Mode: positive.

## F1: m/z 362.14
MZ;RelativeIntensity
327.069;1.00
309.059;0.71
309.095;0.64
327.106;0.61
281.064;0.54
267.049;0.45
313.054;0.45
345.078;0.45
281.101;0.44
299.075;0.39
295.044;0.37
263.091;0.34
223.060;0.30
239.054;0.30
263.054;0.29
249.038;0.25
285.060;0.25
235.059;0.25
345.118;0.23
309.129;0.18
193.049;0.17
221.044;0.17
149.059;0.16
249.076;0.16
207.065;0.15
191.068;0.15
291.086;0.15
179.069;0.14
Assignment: No confident match or formula. RT 118 s.

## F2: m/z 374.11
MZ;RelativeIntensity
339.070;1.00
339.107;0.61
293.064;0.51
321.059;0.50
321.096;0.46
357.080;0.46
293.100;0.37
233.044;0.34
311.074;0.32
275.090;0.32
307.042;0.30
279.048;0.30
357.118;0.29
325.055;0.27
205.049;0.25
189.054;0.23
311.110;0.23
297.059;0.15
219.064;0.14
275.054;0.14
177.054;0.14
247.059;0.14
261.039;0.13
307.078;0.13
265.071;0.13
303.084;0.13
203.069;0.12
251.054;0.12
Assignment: Reads as metal adduct ion. Estimated probability 0.52. RT 120 s.

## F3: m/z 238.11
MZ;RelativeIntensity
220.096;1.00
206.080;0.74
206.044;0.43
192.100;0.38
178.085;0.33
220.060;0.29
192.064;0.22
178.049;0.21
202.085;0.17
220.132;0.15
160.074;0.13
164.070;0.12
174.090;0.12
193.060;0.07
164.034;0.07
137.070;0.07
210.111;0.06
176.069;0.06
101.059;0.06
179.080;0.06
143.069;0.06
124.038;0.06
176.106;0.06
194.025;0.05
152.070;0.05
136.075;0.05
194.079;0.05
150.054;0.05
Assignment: Fragments with one fitting formula: 101.059 C5H9O2+. RT 121 s.

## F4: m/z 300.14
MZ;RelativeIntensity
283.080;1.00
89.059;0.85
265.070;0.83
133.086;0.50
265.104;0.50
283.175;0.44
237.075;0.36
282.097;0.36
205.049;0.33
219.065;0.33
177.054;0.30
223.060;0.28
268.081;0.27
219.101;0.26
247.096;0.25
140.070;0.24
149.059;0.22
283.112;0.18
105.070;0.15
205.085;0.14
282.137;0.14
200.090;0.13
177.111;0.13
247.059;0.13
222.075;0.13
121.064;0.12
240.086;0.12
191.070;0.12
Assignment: Fragments with one fitting formula: 133.086 C6H13O3+, 121.064 C8H9O+, 105.070 C8H9+, 89.059 C4H9O2+. RT 125 s.

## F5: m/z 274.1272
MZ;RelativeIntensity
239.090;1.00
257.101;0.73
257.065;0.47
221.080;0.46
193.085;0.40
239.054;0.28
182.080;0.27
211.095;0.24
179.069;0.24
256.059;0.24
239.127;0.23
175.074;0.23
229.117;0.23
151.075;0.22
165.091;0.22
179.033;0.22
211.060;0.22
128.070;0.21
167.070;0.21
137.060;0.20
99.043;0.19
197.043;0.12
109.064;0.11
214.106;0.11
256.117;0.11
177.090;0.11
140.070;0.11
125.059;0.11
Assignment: Fragments with one fitting formula: 165.091 C10H13O2+, 137.060 C8H9O2+, 128.070 C6H10NO2+, 109.064 C7H9O+, 99.043 C5H7O2+. RT 130 s.

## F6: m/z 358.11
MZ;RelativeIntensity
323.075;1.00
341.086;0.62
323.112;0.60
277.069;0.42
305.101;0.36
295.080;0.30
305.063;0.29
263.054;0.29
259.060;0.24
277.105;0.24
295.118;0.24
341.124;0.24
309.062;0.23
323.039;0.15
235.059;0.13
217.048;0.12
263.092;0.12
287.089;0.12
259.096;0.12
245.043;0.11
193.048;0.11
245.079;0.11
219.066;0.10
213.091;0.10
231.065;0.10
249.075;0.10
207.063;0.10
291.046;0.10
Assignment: Not annotated. RT 131 s.

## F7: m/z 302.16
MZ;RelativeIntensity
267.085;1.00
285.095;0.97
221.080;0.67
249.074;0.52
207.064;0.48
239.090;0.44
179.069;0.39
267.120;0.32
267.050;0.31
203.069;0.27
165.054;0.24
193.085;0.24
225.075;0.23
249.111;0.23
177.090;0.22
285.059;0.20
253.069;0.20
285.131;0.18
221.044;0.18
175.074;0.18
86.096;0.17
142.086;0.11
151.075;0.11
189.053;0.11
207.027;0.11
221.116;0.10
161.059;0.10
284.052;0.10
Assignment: Fragments with one fitting formula: 142.086 C7H12NO2+, 86.096 C5H12N+. RT 131 s.

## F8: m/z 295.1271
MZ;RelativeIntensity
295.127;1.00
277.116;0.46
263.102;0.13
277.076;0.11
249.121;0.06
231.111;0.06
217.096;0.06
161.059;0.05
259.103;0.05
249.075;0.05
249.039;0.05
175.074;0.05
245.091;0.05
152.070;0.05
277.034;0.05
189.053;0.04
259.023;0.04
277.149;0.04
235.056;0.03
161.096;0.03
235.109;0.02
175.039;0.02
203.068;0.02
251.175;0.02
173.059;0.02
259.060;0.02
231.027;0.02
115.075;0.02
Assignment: Fragments with one fitting formula: 152.070 C8H10NO2+. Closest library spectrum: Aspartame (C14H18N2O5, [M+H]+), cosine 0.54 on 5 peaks; too weak to name it. RT 134 s.

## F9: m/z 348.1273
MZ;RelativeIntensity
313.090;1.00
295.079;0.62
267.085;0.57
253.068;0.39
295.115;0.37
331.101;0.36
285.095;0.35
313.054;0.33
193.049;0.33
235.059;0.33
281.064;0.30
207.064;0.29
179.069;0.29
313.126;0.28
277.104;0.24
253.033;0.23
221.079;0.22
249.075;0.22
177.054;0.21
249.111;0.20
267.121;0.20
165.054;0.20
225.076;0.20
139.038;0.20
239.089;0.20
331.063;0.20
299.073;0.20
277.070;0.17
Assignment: Fragments with one fitting formula: 139.038 C7H7O3+. RT 135 s.

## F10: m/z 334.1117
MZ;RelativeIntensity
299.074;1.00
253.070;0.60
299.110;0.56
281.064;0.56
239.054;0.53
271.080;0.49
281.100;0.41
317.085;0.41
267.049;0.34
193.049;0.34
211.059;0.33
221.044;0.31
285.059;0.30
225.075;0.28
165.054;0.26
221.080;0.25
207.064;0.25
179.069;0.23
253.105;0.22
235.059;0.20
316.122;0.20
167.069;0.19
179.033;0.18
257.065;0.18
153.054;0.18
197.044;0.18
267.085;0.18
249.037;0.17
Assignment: Fragments with one fitting formula: 153.054 C8H9O3+. RT 136 s.

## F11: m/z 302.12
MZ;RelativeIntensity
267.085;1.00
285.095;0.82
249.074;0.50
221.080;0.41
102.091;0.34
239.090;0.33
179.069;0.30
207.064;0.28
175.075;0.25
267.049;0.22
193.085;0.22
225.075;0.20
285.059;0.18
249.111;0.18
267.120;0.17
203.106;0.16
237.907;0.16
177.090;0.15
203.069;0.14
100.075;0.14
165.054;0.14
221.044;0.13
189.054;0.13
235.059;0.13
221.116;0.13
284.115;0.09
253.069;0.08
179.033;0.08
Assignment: Fragments with one fitting formula: 102.091 C5H12NO+, 100.075 C5H10NO+. RT 137 s.

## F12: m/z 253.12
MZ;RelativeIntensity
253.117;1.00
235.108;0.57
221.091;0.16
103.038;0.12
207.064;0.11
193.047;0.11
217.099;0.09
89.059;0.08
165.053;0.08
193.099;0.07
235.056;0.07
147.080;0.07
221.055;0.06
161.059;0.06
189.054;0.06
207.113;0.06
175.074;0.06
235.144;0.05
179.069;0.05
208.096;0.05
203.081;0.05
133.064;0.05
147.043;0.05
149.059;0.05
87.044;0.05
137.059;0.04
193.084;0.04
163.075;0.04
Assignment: Fragments with one fitting formula: 103.038 C4H7O3+, 89.059 C4H9O2+, 87.044 C4H7O2+. RT 139 s.

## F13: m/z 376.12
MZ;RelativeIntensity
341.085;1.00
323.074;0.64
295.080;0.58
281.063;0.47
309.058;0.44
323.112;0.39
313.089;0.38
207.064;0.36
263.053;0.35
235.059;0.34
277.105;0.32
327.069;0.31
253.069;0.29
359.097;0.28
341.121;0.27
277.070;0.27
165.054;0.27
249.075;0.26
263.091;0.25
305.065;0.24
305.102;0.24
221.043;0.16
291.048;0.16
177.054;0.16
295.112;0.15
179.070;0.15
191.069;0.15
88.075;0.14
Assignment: Fragments with one fitting formula: 88.075 C4H10NO+. RT 140 s.

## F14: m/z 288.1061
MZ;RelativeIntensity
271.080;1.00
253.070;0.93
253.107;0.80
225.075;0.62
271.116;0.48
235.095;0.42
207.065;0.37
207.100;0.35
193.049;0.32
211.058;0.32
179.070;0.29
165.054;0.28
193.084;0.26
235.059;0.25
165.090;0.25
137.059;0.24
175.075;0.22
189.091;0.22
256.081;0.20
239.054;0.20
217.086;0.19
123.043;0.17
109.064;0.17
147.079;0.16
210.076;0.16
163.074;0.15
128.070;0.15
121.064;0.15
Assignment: Fragments with one fitting formula: 128.070 C6H10NO2+, 123.043 C7H7O2+, 121.064 C8H9O+, 109.064 C7H9O+. RT 142 s.

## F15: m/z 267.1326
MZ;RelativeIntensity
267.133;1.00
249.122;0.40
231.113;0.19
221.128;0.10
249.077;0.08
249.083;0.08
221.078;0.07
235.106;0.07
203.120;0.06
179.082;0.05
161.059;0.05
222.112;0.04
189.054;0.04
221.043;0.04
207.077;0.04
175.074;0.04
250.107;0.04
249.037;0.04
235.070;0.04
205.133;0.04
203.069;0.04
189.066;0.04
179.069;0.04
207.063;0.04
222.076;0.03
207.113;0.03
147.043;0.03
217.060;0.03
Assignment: Unassigned. RT 145 s.

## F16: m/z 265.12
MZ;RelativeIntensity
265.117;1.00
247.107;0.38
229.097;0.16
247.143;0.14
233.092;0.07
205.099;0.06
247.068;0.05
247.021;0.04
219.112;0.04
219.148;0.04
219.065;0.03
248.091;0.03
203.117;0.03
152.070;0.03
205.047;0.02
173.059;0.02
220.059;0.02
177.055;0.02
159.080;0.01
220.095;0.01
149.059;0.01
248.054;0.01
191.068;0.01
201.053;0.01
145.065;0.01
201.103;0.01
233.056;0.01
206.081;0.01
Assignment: No annotation. RT 145 s.

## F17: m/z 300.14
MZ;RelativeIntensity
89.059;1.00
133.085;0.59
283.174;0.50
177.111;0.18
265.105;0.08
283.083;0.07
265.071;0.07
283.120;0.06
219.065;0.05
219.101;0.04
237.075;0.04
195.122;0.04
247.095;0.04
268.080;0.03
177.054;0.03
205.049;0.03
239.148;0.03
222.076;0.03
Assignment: Fragments with one fitting formula: 133.085 C6H13O3+, 89.059 C4H9O2+. RT 149 s.

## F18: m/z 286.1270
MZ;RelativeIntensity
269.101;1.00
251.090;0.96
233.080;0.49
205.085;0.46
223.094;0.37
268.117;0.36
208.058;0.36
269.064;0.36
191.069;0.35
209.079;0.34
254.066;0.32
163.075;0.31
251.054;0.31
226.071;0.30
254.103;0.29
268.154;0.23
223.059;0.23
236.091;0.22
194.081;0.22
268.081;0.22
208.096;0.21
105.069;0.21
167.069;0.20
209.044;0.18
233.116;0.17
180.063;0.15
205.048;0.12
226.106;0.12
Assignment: Fragments with one fitting formula: 105.069 C8H9+. RT 153 s.

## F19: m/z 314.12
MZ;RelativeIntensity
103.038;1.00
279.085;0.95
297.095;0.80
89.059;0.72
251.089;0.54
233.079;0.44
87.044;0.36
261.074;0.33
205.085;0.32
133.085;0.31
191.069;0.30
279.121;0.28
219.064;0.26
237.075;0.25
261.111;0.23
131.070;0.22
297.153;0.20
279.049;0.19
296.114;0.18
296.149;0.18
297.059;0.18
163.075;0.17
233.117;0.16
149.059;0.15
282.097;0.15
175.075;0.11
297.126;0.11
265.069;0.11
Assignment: Fragments with one fitting formula: 133.085 C6H13O3+, 131.070 C6H11O3+, 103.038 C4H7O3+, 89.059 C4H9O2+, 87.044 C4H7O2+. RT 155 s.

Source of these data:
Source given for the study: environmental samples
Instrument: Q Exactive
Material: soil dissolved organic matter
Extract: solid phase extraction (PPL), methanol
Method: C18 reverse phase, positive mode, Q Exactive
Dataset: Soil DOM
